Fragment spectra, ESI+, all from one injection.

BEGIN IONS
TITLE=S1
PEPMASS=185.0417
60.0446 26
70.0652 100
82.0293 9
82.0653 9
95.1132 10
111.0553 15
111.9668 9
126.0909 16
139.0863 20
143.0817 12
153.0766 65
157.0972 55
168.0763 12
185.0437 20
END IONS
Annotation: Fragments with one fitting formula: 111.0553 C5H7N2O+. Formula: undetermined. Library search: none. It comes off at 419 s.

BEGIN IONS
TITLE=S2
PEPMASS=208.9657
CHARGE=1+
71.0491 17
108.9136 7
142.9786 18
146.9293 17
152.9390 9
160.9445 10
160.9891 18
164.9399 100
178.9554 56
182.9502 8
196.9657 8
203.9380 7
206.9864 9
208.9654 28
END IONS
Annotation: Likely inorganic or metal-containing ion. It comes off at 287 s.

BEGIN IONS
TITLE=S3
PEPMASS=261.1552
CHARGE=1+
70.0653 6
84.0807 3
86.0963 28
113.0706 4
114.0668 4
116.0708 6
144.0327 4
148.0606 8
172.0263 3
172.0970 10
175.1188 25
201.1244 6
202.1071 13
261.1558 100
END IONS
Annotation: Tentative composition C10H21N4O4+. This ion alone may not settle the call. It comes off at 427 s.
Assigned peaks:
261.1558: C10H21N4O4+ precursor
202.1071: C9H16NO4+ (loss of CH5N3)
175.1188: C6H15N4O2+ (loss of C4H6O2)
172.0970: C8H14NO3+ (loss of C2H7N3O)
148.0606: C5H10NO4+
116.0708: C5H10NO2+
114.0668: C4H8N3O+
113.0706: C5H9N2O+
86.0963: C5H12N+
84.0807: C5H10N+
70.0653: C4H8N+

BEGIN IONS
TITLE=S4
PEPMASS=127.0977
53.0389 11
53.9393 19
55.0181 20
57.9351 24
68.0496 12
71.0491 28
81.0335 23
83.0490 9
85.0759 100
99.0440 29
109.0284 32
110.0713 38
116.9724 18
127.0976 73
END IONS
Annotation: C5H11N4+; most likely C5H10N4 as [M+H]+. No structure assigned. It comes off at 316 s.

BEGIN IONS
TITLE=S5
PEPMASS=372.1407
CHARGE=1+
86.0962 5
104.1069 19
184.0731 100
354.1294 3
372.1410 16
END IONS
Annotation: C13H27NO9P+; most likely C13H26NO9P as [M+H]+. No structure assigned. Class: Glycerophospholipids. It comes off at 426 s.
Assigned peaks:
372.1410: C13H27NO9P+ precursor
184.0731: C5H15NO4P+
104.1069: C5H14NO+
86.0962: C5H12N+

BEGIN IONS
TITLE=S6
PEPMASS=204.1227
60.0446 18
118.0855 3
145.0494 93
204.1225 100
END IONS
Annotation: Tentative composition C9H18NO4+. It comes off at 262 s.
Assigned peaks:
204.1225: C9H18NO4+ precursor
145.0494: C6H9O4+ (loss of C3H9N)
60.0446: C2H6NO+

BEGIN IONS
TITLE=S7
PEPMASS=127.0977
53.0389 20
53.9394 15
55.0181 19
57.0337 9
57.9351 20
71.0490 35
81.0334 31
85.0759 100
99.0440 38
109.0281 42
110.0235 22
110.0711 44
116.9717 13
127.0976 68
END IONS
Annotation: C5H11N4+; most likely C5H10N4 as [M+H]+. No structure assigned. It comes off at 375 s.

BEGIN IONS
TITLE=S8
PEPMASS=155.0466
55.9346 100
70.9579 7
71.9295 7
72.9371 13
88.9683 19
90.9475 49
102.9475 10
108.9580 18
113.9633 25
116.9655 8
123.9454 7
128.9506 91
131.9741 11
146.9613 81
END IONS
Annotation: Likely inorganic or metal-containing ion. It comes off at 315 s.

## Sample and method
Species: Homo sapiens
Method: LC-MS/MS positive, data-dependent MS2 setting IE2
Material: serum (reference material SRM 909c)
Dataset: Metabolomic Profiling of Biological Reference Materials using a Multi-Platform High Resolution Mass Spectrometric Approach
Keywords: Metabolomics, Biofluid
Accession: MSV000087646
